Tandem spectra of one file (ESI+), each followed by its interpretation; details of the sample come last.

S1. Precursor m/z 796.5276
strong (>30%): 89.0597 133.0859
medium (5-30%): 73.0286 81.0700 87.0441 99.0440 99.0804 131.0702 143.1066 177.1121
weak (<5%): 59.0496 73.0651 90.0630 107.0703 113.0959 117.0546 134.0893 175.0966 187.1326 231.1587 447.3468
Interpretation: Tentative composition C36H78NO17+. Confidence 0.59. RT = 2.6 min.
Peaks: 177.1121 = C8H17O4+; 143.1066 = C8H15O2+; 131.0702 = C6H11O3+; 117.0546 = C5H9O3+; 99.0804 = C6H11O+; 99.0440 = C5H7O2+; 89.0597 = C4H9O2+; 87.0441 = C4H7O2+; 81.0700 = C6H9+; 73.0286 = C3H5O2+

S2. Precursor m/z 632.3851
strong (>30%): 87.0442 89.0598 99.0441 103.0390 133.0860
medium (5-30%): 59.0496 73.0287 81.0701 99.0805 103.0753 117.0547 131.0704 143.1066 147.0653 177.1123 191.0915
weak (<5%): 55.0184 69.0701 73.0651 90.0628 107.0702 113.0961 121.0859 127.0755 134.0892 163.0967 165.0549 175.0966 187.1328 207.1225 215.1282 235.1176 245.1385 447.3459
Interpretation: Tentative composition C28H58NO14+. The call may need more than this one scan. Confidence 0.68. RT = 2.8 min.
Peaks: 191.0915 = C8H15O5+; 177.1123 = C8H17O4+; 147.0653 = C6H11O4+; 143.1066 = C8H15O2+; 131.0704 = C6H11O3+; 117.0547 = C5H9O3+; 113.0961 = C7H13O+; 103.0753 = C5H11O2+; 103.0390 = C4H7O3+; 99.0805 = C6H11O+; 99.0441 = C5H7O2+; 89.0598 = C4H9O2+; 87.0442 = C4H7O2+; 81.0701 = C6H9+; 73.0287 = C3H5O2+; 59.0496 = C3H7O+
Structure candidates for C28H54O14 [M+NH4]+, most likely first: O=C(CCCCCCC(=O)OCCOCCOCCOCCOCCO)OCCOCCOCCOCCOCCO (in silico) (0.08); O=C(O)CCCCCCC(=O)OCCOCCOCCOCCOCCOCCOCCOCCOCCOCCO (in silico) (0.04); other (0.88)

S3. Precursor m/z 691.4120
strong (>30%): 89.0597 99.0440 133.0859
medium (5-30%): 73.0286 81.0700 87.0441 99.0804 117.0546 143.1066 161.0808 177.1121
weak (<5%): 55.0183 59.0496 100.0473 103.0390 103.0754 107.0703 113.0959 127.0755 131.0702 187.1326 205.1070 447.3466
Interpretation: Tentative composition C31H63O16+. Another ion of the same compound would help confirm this. Confidence 0.67. RT = 2.6 min.
Peaks: 177.1121 = C8H17O4+; 161.0808 = C7H13O4+; 143.1066 = C8H15O2+; 117.0546 = C5H9O3+; 103.0390 = C4H7O3+; 99.0804 = C6H11O+; 99.0440 = C5H7O2+; 89.0597 = C4H9O2+; 87.0441 = C4H7O2+; 81.0700 = C6H9+; 73.0286 = C3H5O2+; 55.0183 = C3H3O+

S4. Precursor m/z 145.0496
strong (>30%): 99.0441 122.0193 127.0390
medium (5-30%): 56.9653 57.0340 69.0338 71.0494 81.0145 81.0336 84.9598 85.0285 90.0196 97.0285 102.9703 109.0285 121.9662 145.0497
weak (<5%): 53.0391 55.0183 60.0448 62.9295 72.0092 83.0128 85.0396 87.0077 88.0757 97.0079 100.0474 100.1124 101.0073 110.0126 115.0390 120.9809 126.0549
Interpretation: Tentative composition C6H9O4+. Confidence 0.88. RT = 2.9 min.
Peaks: 145.0497 = C6H9O4+ (precursor); 127.0390 = C6H7O3+ (H2O lost); 109.0285 = C6H5O2+ (2 H2O lost); 99.0441 = C5H7O2+ (CH2O2 lost); 97.0285 = C5H5O2+ (CH4O2 lost); 85.0285 = C4H5O2+ (C2H4O2 lost); 81.0336 = C5H5O+ (CH2O2 + H2O lost); 71.0494 = C4H7O+ (C2H2O3 lost); 69.0338 = C4H5O+ (C2H4O3 lost); 57.0340 = C3H5O+ (C3H4O3 lost); 55.0183 = C3H3O+ (C3H6O3 lost)

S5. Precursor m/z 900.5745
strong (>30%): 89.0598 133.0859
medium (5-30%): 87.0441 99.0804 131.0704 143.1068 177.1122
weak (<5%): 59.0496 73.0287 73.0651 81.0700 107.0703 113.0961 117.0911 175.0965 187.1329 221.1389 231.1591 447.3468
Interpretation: Tentative composition C40H86NO20+. Confidence 0.51. RT = 2.7 min.
Peaks: 177.1122 = C8H17O4+; 143.1068 = C8H15O2+; 131.0704 = C6H11O3+; 113.0961 = C7H13O+; 99.0804 = C6H11O+; 89.0598 = C4H9O2+; 87.0441 = C4H7O2+; 81.0700 = C6H9+

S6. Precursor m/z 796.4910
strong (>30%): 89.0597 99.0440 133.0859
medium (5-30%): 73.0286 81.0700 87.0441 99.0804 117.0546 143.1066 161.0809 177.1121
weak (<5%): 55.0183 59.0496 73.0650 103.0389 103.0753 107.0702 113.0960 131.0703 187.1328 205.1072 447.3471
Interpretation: Likely formula C35H70O18 ([M+NH4]+, ion C35H74NO18+). Confidence 0.71. RT = 2.6 min.
Peaks: 205.1072 = C9H17O5+; 187.1328 = C10H19O3+; 177.1121 = C8H17O4+; 161.0809 = C7H13O4+; 143.1066 = C8H15O2+; 117.0546 = C5H9O3+; 99.0804 = C6H11O+; 99.0440 = C5H7O2+; 89.0597 = C4H9O2+; 87.0441 = C4H7O2+; 81.0700 = C6H9+; 73.0286 = C3H5O2+; 55.0183 = C3H3O+

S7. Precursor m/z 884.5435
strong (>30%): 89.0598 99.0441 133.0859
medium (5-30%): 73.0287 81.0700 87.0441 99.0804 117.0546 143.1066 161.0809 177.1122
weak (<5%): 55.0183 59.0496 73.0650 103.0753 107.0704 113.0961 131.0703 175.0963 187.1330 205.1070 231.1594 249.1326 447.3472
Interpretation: Low-mass fragments fit 143.1066 C8H15O2+, 117.0546 C5H9O3+, 99.0804 C6H11O+, 99.0441 C5H7O2+, 89.0598 C4H9O2+, 87.0441 C4H7O2+, 81.0700 C6H9+, 73.0287 C3H5O2+. No confident formula. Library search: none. RT = 2.7 min

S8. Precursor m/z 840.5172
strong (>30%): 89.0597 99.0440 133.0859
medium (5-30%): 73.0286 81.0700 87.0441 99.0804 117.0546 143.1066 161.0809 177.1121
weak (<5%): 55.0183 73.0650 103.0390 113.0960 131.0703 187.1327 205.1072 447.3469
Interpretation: Low-mass fragments fit 143.1066 C8H15O2+, 117.0546 C5H9O3+, 99.0804 C6H11O+, 99.0440 C5H7O2+, 89.0597 C4H9O2+, 87.0441 C4H7O2+, 81.0700 C6H9+, 73.0286 C3H5O2+. No confident formula. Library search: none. RT = 2.7 min

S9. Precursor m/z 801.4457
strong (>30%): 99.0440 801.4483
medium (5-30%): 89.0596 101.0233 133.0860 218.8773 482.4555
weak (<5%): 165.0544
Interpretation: Tentative composition C35H70NaO18+. Another ion of the same compound would help confirm this. Confidence 0.74. RT = 2.7 min.
Peaks: 801.4483 = C35H70NaO18+ (precursor); 165.0544 = C9H9O3+; 101.0233 = C4H5O3+; 99.0440 = C5H7O2+; 89.0596 = C4H9O2+

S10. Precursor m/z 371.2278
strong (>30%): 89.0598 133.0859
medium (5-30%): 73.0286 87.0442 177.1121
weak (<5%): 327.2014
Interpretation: Likely Octaethylene glycol, OCCOCCOCCOCCOCCOCCOCCOCCO (C16H34O9, [M+H]+). Likely class: Organooxygen compounds. Confidence 0.73. RT = 2.8 min.
Peaks: 177.1121 = C8H17O4+ (*CCOCCOCCOCCO); 89.0598 = C4H9O2+ (*CCOCCO); 87.0442 = C4H7O2+; 73.0286 = C3H5O2+
Structure candidates for C16H34O9 [M+H]+, most likely first: Octaethylene glycol, OCCOCCOCCOCCOCCOCCOCCOCCO (0.73); other (0.27)

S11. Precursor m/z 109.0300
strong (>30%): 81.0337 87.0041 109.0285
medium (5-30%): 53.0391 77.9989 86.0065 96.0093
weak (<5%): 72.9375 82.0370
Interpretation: Likely formula C6H4O2 ([M+H]+, ion C6H5O2+). Confidence 0.80. RT = 2.8 min.
Peaks: 109.0285 = C6H5O2+ (precursor); 81.0337 = C5H5O+ (CO lost); 53.0391 = C4H5+ (C2O2 lost)
Structure candidates for C6H4O2 [M+H]+, most likely first: 1,4-benzoquinone, O=C1C=CC(=O)C=C1 (0.30); 1,2-Benzoquinone, O=C1C=CC=CC1=O (0.07); 7-oxabicyclo[2.2.1]hepta-3,5-dien-2-one, O=C1C=C2C=CC1O2 (0.04); other (0.59)

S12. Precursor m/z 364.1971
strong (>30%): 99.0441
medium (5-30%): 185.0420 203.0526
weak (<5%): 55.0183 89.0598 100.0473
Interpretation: Likely C=CC(=O)OCCOCCOCCOCCOCCOC(=O)C=C (C16H26O8, [M+NH4]+). Likely class: Carboxylic acids and derivatives. Confidence 0.75. RT = 2.9 min.
Peaks: 99.0441 = C5H7O2+ (*CCOC(=O)C=C)
Structure candidates for C16H26O8 [M+NH4]+, most likely first: C=CC(=O)OCCOCCOCCOCCOCCOC(=O)C=C (0.75); other (0.25)

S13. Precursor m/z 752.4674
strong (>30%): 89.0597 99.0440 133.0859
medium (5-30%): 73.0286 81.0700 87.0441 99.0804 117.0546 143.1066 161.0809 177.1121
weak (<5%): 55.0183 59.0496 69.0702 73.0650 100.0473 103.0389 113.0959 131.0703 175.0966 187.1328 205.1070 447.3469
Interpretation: Likely formula C33H66O17 ([M+NH4]+, ion C33H70NO17+). Confidence 0.87. RT = 2.6 min.
Peaks: 177.1121 = C8H17O4+; 161.0809 = C7H13O4+; 143.1066 = C8H15O2+; 117.0546 = C5H9O3+; 99.0804 = C6H11O+; 99.0440 = C5H7O2+; 89.0597 = C4H9O2+; 87.0441 = C4H7O2+; 81.0700 = C6H9+; 73.0286 = C3H5O2+; 55.0183 = C3H3O+

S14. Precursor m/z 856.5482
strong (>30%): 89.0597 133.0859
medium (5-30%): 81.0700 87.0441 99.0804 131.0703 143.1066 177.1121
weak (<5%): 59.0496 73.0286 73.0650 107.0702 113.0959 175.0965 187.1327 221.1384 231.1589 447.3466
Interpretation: Tentative composition C38H82NO19+. Likely class: Organooxygen compounds. Confidence 0.66. RT = 2.6 min.
Peaks: 177.1121 = C8H17O4+; 143.1066 = C8H15O2+; 131.0703 = C6H11O3+; 99.0804 = C6H11O+; 89.0597 = C4H9O2+; 87.0441 = C4H7O2+; 81.0700 = C6H9+
Structure candidates for C38H78O19 [M+NH4]+, most likely first: CCC(CO)(COCCOCCOCCOCCOCCOCCOCCOCCO)COCCOCCOCCOCCOCCOCCOCCOCCO (in silico) (0.08); OCCOCCOCCOCCOCCOCCOCCOCCOCCCCOCCOCCOCCOCCOCCOCCOCCOCCOCCO (0.04); other (0.88)

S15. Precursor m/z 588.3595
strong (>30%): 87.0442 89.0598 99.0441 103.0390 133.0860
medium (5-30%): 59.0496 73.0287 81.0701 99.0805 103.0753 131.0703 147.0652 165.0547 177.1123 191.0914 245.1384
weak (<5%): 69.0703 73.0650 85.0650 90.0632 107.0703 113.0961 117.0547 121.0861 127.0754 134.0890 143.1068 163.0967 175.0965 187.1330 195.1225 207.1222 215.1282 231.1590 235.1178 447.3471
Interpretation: Formula candidates: C26H54NO13+, score 0.89. Top candidate: [M+NH4]+ of C26H50O13. Under C26H54NO13+: main product ions: 245.1384 C12H21O5+, 191.0914 C8H15O5+, 177.1123 C8H17O4+, 165.0547 C9H9O3+, 147.0652 C6H11O4+, 143.1068 C8H15O2+, 131.0703 C6H11O3+, 117.0547 C5H9O3+, 113.0961 C7H13O+, 103.0753 C5H11O2+, 103.0390 C4H7O3+, 99.0805 C6H11O+, 99.0441 C5H7O2+, 89.0598 C4H9O2+, 87.0442 C4H7O2+, 81.0701 C6H9+, 73.0287 C3H5O2+, 59.0496 C3H7O+. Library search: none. RT = 2.8 min

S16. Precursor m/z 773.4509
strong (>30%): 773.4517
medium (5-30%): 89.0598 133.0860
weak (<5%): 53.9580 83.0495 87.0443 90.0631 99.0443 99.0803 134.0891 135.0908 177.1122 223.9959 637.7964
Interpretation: Likely formula C34H70O17 ([M+Na]+, ion C34H70NaO17+). Likely class: Organooxygen compounds. Another ion of the same compound would help confirm this. Confidence 0.86. RT = 2.6 min.
Peaks: 773.4517 = C34H70NaO17+ (precursor); 177.1122 = C8H17O4+; 99.0803 = C6H11O+; 99.0443 = C5H7O2+; 89.0598 = C4H9O2+; 87.0443 = C4H7O2+; 83.0495 = C5H7O+

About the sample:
Source given for the study: environmental samples
MS platform: Q Exactive
Preparation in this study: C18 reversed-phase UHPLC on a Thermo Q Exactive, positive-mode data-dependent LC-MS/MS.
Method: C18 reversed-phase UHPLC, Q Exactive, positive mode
Dataset: EMP 500 Metabolomics
Tags: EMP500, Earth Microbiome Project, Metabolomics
